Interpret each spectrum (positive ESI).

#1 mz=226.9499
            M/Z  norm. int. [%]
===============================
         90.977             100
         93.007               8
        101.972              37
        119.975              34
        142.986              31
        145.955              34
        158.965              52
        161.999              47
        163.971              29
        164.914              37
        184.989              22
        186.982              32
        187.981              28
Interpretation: Reads as inorganic or metal-containing ion. A better scan would help confirm this. (p = 0.71). tR 9.4 min.

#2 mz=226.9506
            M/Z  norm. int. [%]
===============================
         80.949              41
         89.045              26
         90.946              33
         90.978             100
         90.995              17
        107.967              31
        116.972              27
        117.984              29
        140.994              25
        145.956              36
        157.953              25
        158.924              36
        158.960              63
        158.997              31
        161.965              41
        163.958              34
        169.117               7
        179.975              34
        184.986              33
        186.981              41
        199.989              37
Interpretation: Reads as inorganic or metal-containing ion. A better scan would help confirm this. (p = 0.78). tR 9.6 min.

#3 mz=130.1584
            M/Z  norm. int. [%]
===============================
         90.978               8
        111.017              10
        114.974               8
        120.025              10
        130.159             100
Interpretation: Ion formula probably C8H20N+. tR 9.0 min.

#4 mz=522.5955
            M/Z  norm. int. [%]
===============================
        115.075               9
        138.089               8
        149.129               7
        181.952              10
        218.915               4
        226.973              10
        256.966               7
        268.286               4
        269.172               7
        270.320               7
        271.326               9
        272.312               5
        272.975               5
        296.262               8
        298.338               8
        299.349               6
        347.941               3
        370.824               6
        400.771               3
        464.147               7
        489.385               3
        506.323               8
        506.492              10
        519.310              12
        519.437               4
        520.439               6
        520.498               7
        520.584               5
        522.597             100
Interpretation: Ion formula probably C36H76N+. tR 9.8 min.

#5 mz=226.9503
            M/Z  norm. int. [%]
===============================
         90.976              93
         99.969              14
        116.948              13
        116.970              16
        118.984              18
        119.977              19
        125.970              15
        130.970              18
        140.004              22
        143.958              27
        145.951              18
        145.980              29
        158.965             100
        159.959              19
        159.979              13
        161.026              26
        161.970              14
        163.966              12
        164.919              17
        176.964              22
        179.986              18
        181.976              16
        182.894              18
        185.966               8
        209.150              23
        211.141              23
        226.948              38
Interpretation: Reads as inorganic or metal-containing ion. A better scan would help confirm this. (p = 0.77). tR 9.6 min.

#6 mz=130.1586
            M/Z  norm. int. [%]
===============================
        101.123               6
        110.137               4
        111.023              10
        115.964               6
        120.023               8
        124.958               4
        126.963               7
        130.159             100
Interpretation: Ion formula probably C8H20N+. tR 9.0 min.

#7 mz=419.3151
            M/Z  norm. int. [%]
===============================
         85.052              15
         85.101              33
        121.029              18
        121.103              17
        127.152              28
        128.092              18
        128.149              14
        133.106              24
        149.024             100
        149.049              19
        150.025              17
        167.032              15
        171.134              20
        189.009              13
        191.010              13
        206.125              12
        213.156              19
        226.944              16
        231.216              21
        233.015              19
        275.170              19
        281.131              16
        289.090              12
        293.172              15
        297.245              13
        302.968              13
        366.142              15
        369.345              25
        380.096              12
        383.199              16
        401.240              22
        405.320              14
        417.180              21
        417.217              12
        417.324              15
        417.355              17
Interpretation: Composition C26H43O4+; not identified further. Much of the strong signal is not assigned to this ion. tR 9.0 min.

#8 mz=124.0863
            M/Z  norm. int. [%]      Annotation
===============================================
         83.060              10 C4H7N2+ (loss of C2H3N)
        107.064               6
        124.086             100 C6H10N3+ precursor
Interpretation: Ion formula probably C6H10N3+. A better scan would help confirm this. (p = 0.86). tR 9.6 min.

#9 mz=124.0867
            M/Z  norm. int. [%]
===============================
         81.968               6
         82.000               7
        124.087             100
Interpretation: Ion formula probably C6H10N3+. A better scan would help confirm this. tR 9.6 min.

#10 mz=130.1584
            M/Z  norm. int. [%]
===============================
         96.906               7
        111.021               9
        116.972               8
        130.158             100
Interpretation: Ion formula probably C8H20N+. tR 9.1 min.

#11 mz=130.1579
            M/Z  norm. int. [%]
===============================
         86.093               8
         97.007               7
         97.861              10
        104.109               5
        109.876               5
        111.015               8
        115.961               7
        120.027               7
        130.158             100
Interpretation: Ion formula probably C8H20N+. A better scan would help confirm this. tR 9.6 min.

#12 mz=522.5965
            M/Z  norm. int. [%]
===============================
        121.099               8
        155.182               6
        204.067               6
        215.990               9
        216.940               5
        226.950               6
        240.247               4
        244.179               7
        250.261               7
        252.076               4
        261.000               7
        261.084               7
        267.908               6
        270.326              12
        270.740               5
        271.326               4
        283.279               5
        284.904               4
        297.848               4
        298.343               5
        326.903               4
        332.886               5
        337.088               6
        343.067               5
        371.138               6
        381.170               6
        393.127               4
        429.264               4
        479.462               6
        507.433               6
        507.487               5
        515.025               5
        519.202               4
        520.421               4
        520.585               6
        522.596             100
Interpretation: Ion formula probably C36H76N+. tR 9.7 min.

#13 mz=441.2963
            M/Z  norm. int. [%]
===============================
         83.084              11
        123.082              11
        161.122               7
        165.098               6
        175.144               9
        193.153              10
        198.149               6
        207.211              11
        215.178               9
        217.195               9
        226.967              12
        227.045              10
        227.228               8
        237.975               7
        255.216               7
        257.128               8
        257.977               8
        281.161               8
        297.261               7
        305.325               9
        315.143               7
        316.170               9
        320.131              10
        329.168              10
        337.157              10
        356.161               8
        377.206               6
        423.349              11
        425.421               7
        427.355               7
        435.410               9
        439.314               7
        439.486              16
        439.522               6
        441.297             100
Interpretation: Composition C26H42NaO4+; not identified further. This ion alone may not settle the call. tR 8.9 min.

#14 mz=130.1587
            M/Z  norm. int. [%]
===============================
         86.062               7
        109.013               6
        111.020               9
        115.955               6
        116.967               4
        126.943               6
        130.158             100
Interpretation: Ion formula probably C8H20N+. tR 9.6 min.

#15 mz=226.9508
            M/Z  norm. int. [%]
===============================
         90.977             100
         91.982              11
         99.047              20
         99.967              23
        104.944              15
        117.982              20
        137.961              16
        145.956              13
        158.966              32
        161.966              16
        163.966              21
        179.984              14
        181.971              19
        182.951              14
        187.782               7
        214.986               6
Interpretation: Reads as inorganic or metal-containing ion. A better scan would help confirm this. (p = 0.77). tR 9.4 min.

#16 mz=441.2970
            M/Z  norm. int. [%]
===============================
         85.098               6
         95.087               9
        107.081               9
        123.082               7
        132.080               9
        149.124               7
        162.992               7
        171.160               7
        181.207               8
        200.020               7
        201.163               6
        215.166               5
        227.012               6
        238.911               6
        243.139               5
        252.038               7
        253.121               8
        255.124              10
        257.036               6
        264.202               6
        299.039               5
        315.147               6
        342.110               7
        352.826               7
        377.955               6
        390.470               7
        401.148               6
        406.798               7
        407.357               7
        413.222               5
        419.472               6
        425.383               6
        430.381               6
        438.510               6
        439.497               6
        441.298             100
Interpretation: Ion formula probably C26H42NaO4+. This ion alone may not settle the call. tR 8.9 min.

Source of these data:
Sample origin: Homo sapiens
Instrument: maXis
Extract: ethanol-water (1:1)
Clinical group: healthy
Method: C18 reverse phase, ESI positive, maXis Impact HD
Material: skin swab, index finger
Data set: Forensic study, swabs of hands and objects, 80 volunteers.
